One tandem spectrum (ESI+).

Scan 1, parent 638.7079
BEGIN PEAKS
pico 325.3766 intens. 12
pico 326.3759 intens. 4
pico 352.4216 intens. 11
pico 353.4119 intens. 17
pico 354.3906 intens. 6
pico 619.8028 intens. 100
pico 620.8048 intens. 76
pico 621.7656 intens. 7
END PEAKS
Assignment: Reads as inorganic or metal-containing ion. A better scan would help confirm this. Observed at 75.1 min.

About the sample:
Source: Homo sapiens
Instrument: LTQ Orbitrap Velos
Treatment: mock infection (no virus)
Material: primary lung fibroblasts
Method: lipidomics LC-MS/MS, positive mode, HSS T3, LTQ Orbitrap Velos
Time: 0 h
Study: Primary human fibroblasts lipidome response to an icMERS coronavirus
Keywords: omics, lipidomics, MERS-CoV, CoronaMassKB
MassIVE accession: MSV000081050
